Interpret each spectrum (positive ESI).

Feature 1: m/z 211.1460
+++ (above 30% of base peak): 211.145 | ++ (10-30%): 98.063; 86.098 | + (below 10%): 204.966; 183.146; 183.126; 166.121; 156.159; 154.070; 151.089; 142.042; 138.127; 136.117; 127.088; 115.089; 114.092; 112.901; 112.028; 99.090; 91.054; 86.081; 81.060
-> Tentative composition C11H19N2O2+. Retention time: 4.9 min.

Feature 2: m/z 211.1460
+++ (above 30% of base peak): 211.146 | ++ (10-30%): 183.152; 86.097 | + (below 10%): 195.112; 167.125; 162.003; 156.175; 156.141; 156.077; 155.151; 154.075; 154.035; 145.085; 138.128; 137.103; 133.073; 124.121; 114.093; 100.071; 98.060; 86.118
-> By mass alone: 138.128 C9H16N+, 114.093 C6H12NO+, 86.097 C5H12N+. Possible markers: 86.097 (leucine or isoleucine immonium). Retention time: 4.9 min.

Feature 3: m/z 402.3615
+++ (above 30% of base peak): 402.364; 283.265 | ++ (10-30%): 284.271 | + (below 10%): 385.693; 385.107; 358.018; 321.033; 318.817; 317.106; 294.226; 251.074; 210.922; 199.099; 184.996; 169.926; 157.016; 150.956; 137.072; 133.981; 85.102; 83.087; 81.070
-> Candidate ion formulas, none certain: C23H48NO4+ 0.31. By mass alone: 85.102 C6H13+. Retention time: 4.9 min.

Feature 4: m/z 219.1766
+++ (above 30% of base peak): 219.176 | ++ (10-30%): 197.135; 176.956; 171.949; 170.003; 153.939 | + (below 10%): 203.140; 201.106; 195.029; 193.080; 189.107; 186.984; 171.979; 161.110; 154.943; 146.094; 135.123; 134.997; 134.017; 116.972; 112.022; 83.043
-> Tentative composition C15H23O+. A better scan would help confirm this. Retention time: 5.0 min.

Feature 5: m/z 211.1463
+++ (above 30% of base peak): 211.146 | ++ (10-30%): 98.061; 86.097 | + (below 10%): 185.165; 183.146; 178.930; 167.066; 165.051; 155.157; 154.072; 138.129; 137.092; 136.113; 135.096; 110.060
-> Candidate ion formulas, none certain: C11H19N2O2+ 0.14. Neutral losses: C2H5NO2 to 136.113. By mass alone: 138.129 C9H16N+, 136.113 C9H14N+, 98.061 C5H8NO+, 86.097 C5H12N+. Possible markers: 86.097 (leucine or isoleucine immonium). Retention time: 5.1 min.

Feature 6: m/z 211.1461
+++ (above 30% of base peak): 211.146 [C11H19N2O2+ (precursor)] | ++ (10-30%): 154.075; 86.097 [C5H12N+ (C6H7NO2 lost)] | + (below 10%): 197.126; 189.000; 183.145; 171.981; 168.157; 168.078; 167.156; 155.154 [C9H19N2+ (C2O2 lost)]; 140.144 [C9H18N+ (C2HNO2 lost)]; 138.130; 136.110 [C9H14N+ (C2H5NO2 lost)]; 127.996; 126.081; 126.040; 121.046; 114.092 [C6H12NO+ (C5H7NO lost)]; 101.082; 98.062; 97.100 [C7H13+ (C4H6N2O2 lost)]
-> Tentatively Cyclo(proline-leucine), CC(C)CC1NC(=O)C2CCCN2C1=O or a related isomer (C11H18N2O2, [M+H]+). Class: Carboxylic acids and derivatives. Retention time: 5.1 min.
Structure candidates for C11H18N2O2 [M+H]+, most likely first: Cyclo(proline-leucine), CC(C)CC1NC(=O)C2CCCN2C1=O: 0.58; CCCCC1NC(=O)C2CCCN2C1=O: 0.05; something else: 0.37

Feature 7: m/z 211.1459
+++ (above 30% of base peak): 211.146 [C11H19N2O2+ (precursor)] | ++ (10-30%): 98.061 [C5H8NO+ (C6H11NO lost)]; 86.096 [C5H12N+ (C6H7NO2 lost)] | + (below 10%): 196.104; 189.003; 183.148 [C10H19N2O+ (CO lost)]; 172.022; 169.077; 168.079; 167.137; 155.149; 154.913; 154.862; 154.087 [C8H12NO2+ (C3H7N lost)]; 151.101; 142.107; 138.129; 125.960; 97.993; 87.104; 82.065 [C5H8N+ (C6H11NO2 lost)]
-> Tentative composition C11H19N2O2+. Class: Carboxylic acids and derivatives. Retention time: 5.1 min.
Structure candidates for C11H18N2O2 [M+H]+, most likely first: Cyclo(proline-leucine), CC(C)CC1NC(=O)C2CCCN2C1=O: 0.13; something else: 0.87

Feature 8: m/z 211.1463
+++ (above 30% of base peak): 211.146 [C11H19N2O2+ (precursor)] | ++ (10-30%): 86.096 [C5H12N+ (C6H7NO2 lost)] | + (below 10%): 206.030; 200.978; 183.153; 179.024; 168.076; 166.125; 165.142; 155.160; 155.079; 154.074; 143.995; 139.115; 138.127 [C9H16N+ (C2H3NO2 lost)]; 125.079; 123.041; 114.087; 98.061 [C5H8NO+ (C6H11NO lost)]
-> Tentatively Cyclo(proline-leucine), CC(C)CC1NC(=O)C2CCCN2C1=O or a related isomer (C11H18N2O2, [M+H]+). Class: Carboxylic acids and derivatives. Retention time: 5.2 min.
Structure candidates for C11H18N2O2 [M+H]+, most likely first: Cyclo(proline-leucine), CC(C)CC1NC(=O)C2CCCN2C1=O: 0.39; CCCCC1NC(=O)C2CCCN2C1=O: 0.08; something else: 0.53

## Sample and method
Organism or sample type: Enterococcus faecium
Instrument: maXis 4G
Extract: solid-phase extraction, methanol eluate
Material: culture supernatant
Medium: tryptic soy broth
Project: AMG Bloom Attack
Tags: bacteria, cultures, bloom
MassIVE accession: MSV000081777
